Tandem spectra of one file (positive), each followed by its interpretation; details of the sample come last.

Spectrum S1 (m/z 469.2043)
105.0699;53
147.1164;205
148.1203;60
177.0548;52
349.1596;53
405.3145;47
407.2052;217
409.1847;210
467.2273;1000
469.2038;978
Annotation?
Ion formula probably C21H34NaO10+. A better scan would help confirm this. RT = 197 s

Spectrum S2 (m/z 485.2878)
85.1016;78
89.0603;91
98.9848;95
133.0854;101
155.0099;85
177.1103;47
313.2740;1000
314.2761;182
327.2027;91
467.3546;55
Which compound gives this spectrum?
Probably LPG 16:0, C22H45O9P, as [M+H]+. RT = 240 s.
Peaks:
313.2740 C19H37O3+ loss of C3H9O6P
155.0099 C3H8O5P+
133.0854 C6H13O3+
98.9848 H4O4P+
89.0603 C4H9O2+
85.1016 C6H13+

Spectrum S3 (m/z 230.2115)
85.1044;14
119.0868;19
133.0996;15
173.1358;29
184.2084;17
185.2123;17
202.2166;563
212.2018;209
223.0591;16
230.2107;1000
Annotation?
C13H28NO2+; most likely C13H27NO2 as [M+H]+. No structure assigned. A better scan would help confirm this. RT = 223 s.
Peaks:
230.2107 C13H28NO2+ precursor
212.2018 C13H26NO+ loss of H2O
202.2166 C12H28NO+ loss of CO

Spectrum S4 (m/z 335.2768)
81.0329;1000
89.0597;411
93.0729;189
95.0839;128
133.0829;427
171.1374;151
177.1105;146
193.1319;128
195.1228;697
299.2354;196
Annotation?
C18H39O5+; most likely C18H38O5 as [M+H]+. No structure assigned. Likely class: Organooxygen compounds. A better scan would help confirm this. RT = 249 s.
Chance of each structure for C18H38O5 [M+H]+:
2-[2-[2-(2-decoxyethoxy)ethoxy]ethoxy]ethanol, CCCCCCCCCCOCCOCCOCCOCCO: 0.44
2-[2-[2-[2-(3-methylnonoxy)ethoxy]ethoxy]ethoxy]ethanol, CCCCCCC(C)CCOCCOCCOCCOCCO: 0.05
2-[2-[2-[2-(2-methylnonoxy)ethoxy]ethoxy]ethoxy]ethanol, CCCCCCCC(C)COCCOCCOCCOCCO: 0.03
other: 0.48
Peaks:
195.1228 C8H19O5+ loss of C10H20
171.1374 C10H19O2+ loss of C8H20O3
81.0329 C5H5O+

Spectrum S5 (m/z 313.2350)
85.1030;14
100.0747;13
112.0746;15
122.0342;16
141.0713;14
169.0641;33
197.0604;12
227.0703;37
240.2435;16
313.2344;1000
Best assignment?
Not annotated. RT = 252 s

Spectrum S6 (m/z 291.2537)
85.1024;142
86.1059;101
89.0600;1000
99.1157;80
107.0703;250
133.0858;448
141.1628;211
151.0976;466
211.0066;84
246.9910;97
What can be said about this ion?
C16H35O4+; most likely C16H34O4 as [M+H]+. No structure assigned. A better scan would help confirm this. RT = 255 s.
Chance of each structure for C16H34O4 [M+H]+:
2-[2-(2-decoxyethoxy)ethoxy]ethanol, CCCCCCCCCCOCCOCCOCCO: 0.30
2-[2-[2-(3-methylnonoxy)ethoxy]ethoxy]ethanol, CCCCCCC(C)CCOCCOCCOCCO: 0.04
other: 0.66
Peaks:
141.1628 C10H21+ loss of C6H14O4
107.0703 C4H11O3+ loss of C12H24O

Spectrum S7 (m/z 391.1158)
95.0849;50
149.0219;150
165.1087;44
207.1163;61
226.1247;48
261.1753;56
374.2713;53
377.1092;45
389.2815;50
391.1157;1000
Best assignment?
The ion is C21H20NaO6+. Another ion of the same compound would help confirm this. RT = 191 s

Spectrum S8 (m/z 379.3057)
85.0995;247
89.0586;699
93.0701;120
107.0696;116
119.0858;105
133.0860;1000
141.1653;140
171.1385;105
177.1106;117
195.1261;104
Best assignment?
C20H43O6+; most likely C20H42O6 as [M+H]+. No structure assigned. Likely class: Organooxygen compounds. RT = 250 s.
Chance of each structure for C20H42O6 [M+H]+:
2-[2-[2-[2-(2-decoxyethoxy)ethoxy]ethoxy]ethoxy]ethanol, CCCCCCCCCCOCCOCCOCCOCCOCCO: 0.32
CC(C)CCCCCCCOCCOCCOCCOCCOCCO: 0.10
CCCCCCC(C)CCOCCOCCOCCOCCOCCO: 0.07
CCCCCCCC(C)COCCOCCOCCOCCOCCO: 0.05
CCCCCC(C)CCCOCCOCCOCCOCCOCCO: 0.03
other: 0.43
Peaks:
171.1385 C10H19O2+
133.0860 C6H13O3+
119.0858 C9H11+
107.0696 C4H11O3+
93.0701 C7H9+
89.0586 C4H9O2+

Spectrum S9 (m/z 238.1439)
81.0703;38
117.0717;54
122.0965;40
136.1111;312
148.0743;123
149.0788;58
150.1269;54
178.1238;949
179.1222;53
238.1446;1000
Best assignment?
The ion is C13H20NO3+. A better scan would help confirm this. RT = 192 s

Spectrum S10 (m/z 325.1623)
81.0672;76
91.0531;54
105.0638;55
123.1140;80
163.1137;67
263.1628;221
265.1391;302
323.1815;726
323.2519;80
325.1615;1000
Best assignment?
Ion formula probably C15H26NaO6+. RT = 204 s

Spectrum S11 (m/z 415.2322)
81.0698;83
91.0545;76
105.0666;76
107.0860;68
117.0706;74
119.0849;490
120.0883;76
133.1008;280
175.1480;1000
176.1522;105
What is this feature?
C21H35O8+; most likely C21H34O8 as [M+H]+. No structure assigned. RT = 220 s.
Chance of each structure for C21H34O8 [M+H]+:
CC(=O)OC(C)C=CC1=C(C)CC(OC2OC(CO)C(O)C(O)C2O)CC1(C)C (in silico): 0.11
other: 0.89
Peaks:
175.1480 C13H19+
133.1008 C10H13+
119.0849 C9H11+
117.0706 C9H9+
107.0860 C8H11+
91.0545 C7H7+
81.0698 C6H9+

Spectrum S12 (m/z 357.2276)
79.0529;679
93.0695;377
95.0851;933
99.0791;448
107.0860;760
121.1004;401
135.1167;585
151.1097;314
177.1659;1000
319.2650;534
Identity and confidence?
C19H33O6+; most likely C19H32O6 as [M+H]+. No structure assigned. RT = 237 s

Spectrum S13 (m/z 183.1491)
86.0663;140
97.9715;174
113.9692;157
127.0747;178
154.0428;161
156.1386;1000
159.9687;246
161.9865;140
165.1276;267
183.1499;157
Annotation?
Ion formula probably C10H19N2O+. RT = 223 s

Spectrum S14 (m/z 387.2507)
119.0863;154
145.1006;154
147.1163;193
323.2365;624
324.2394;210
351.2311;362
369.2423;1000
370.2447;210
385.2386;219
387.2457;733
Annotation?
Neutral losses: 2 H2O to 351.2311. Ranked ion formulas (unconfirmed): C24H35O4+, score 0.82. If C24H35O4+: main product ions: 369.2423 C24H33O3+, 351.2311 C24H31O2+, 323.2365 C23H31O+, 147.1163 C11H15+, 145.1006 C11H13+, 119.0863 C9H11+. RT = 203 s

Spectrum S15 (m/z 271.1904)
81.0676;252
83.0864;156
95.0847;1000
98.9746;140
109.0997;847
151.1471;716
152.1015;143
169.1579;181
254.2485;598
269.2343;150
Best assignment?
The ion is C15H27O4+. A better scan would help confirm this. RT = 235 s

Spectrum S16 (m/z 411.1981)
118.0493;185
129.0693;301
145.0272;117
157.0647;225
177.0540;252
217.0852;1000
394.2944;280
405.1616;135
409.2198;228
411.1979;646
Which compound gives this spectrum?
C19H32NaO8+; most likely C19H32O8 as [M+Na]+. No structure assigned. Likely class: Carboxylic acids and derivatives. A better scan would help confirm this. RT = 215 s.
Peaks:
411.1979 C19H32NaO8+ precursor
217.0852 C13H13O3+ loss of C6H19NaO5
177.0540 C10H9O3+
157.0647 C11H9O+
129.0693 C10H9+

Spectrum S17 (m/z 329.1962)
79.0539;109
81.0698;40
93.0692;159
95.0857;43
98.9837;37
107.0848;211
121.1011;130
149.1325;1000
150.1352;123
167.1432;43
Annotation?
C17H29O6+; most likely C17H28O6 as [M+H]+. No structure assigned. Likely class: Carboxylic acids and derivatives. RT = 213 s.
Peaks:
167.1432 C11H19O+ loss of C6H10O5
149.1325 C11H17+ loss of C6H12O6
121.1011 C9H13+
107.0848 C8H11+
95.0857 C7H11+
93.0692 C7H9+
79.0539 C6H7+

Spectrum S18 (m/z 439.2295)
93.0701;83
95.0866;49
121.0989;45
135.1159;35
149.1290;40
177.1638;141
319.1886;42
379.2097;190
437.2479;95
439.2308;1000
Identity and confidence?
Ion formula probably C21H36NaO8+. RT = 251 s.
Peaks:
439.2308 C21H36NaO8+ precursor
379.2097 C19H32NaO6+ loss of C2H4O2
177.1638 C13H21+
135.1159 C10H15+
93.0701 C7H9+

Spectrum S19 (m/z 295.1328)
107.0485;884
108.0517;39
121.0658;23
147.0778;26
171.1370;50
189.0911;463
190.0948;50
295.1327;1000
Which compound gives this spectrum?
C19H19O3+; most likely C19H18O3 as [M+H]+. No structure assigned. RT = 202 s.
Chance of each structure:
1,7-bis(4-hydroxyphenyl)hepta-4E-6E-dien-3-one, O=C(C=CC=Cc1ccc(O)cc1)CCc1ccc(O)cc1 as [M+H]+: 0.46
Tetrahydrobisdemethoxydiferuloylmethane, O=C(CCc1ccc(O)cc1)CC(=O)CCc1ccc(O)cc1 as [M+H-H2O]+: 0.07
7-(4-hydroxyphenyl)-1-phenylhept-1-ene-3,5-dione, O=C(C=Cc1ccccc1)CC(=O)CCc1ccc(O)cc1 as [M+H]+: 0.03
other: 0.44
Peaks:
295.1327 C19H19O3+ precursor
189.0911 C12H13O2+ loss of C7H6O
107.0485 C7H7O+ loss of C12H12O2

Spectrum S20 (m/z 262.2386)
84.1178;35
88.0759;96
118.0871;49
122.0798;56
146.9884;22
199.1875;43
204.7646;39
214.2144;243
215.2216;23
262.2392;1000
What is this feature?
Ion formula probably C14H32NO3+. A better scan would help confirm this. RT = 193 s

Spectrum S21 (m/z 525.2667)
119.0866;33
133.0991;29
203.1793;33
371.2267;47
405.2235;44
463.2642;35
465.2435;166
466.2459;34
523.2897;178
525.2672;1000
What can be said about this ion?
Neutral losses: C2H4O2 to 465.2435. RT = 239 s

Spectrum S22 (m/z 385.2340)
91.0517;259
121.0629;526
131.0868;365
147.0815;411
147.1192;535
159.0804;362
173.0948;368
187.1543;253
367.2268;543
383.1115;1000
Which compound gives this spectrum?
Ion formula probably C22H34NaO4+. A better scan would help confirm this. RT = 198 s

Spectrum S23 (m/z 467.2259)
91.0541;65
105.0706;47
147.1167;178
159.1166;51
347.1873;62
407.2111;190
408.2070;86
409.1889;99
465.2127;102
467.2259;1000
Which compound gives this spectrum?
Ion formula probably C22H36NaO9+. A better scan would help confirm this. RT = 198 s

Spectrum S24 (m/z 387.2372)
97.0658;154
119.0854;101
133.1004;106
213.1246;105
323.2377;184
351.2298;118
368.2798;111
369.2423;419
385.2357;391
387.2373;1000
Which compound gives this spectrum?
By mass alone: 133.1004 C10H13+, 119.0854 C9H11+, 97.0658 C6H9O+. RT = 202 s

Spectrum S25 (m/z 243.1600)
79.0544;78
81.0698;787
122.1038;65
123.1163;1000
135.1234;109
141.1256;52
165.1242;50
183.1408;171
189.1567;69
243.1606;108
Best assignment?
C13H23O4+; most likely C13H22O4 as [M+H]+. No structure assigned. A better scan would help confirm this. RT = 206 s.
Peaks:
243.1606 C13H23O4+ precursor
123.1163 C9H15+ loss of C4H8O4
81.0698 C6H9+ loss of C7H14O4
79.0544 C6H7+ loss of C7H16O4

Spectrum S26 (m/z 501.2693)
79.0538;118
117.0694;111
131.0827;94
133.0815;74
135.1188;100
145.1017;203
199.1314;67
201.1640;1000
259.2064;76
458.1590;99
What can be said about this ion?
Ion formula probably C25H41O10+. RT = 225 s.
Peaks:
259.2064 C18H27O+
201.1640 C15H21+
145.1017 C11H13+
117.0694 C9H9+
79.0538 C6H7+

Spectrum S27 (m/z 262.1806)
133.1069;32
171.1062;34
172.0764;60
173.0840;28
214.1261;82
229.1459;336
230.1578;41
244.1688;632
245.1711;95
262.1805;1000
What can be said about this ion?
The ion is C16H24NO2+. A better scan would help confirm this. RT = 250 s.
Peaks:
262.1805 C16H24NO2+ precursor
244.1688 C16H22NO+ loss of H2O
229.1459 C15H19NO+•

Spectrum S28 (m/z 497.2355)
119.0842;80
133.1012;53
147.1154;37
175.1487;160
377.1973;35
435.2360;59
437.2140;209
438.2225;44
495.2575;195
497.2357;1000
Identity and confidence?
Ion formula probably C23H38NaO10+. RT = 218 s.
Peaks:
497.2357 C23H38NaO10+ precursor
437.2140 C21H34NaO8+ loss of C2H4O2
435.2360 C22H36NaO7+ loss of CH2O3
377.1973 C21H29O6+ loss of C2H9NaO4
175.1487 C13H19+
133.1012 C10H13+

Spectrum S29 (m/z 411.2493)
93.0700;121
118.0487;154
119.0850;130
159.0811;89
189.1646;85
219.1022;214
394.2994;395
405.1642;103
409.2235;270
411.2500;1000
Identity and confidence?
Ion formula probably C24H36NaO4+. A better scan would help confirm this. RT = 220 s

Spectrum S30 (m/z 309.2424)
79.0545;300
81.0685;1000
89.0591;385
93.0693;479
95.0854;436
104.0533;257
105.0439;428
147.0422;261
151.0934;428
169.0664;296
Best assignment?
The ion is C19H33O3+. RT = 250 s

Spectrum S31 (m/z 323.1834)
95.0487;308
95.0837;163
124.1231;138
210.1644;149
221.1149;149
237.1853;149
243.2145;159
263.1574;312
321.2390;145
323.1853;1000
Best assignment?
Unknown. RT = 216 s

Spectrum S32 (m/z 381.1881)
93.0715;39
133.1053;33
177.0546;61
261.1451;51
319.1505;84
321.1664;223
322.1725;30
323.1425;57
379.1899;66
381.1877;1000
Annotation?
Ion formula probably C18H30NaO7+. RT = 191 s.
Peaks:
381.1877 C18H30NaO7+ precursor
321.1664 C16H26NaO5+ loss of C2H4O2
319.1505 C16H24NaO5+ loss of C2H6O2
261.1451 C14H22NaO3+ loss of C4H8O4
177.0546 C10H9O3+

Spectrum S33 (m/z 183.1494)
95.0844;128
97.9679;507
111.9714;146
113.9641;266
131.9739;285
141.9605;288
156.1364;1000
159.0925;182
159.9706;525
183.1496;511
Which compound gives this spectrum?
The ion is C10H19N2O+. A better scan would help confirm this. Some main peaks are unassigned, so the spectrum may be mixed. RT = 187 s

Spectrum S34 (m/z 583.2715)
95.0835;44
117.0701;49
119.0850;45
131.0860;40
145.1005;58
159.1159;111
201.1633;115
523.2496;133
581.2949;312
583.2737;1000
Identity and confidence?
Ion formula probably C27H44NaO12+. A better scan would help confirm this. RT = 223 s.
Peaks:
583.2737 C27H44NaO12+ precursor
523.2496 C25H40NaO10+ loss of C2H4O2
201.1633 C15H21+
159.1159 C12H15+
145.1005 C11H13+
131.0860 C10H11+
119.0850 C9H11+
117.0701 C9H9+

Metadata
Source: Homo sapiens
Acquired on: maXis
Material: feces (swab extract)
Extract: 90% ethanol
Method: RP C18 LC-MS/MS positive, maXis qTOF
Title: AMG 500 antibiotics 09222016
Accession: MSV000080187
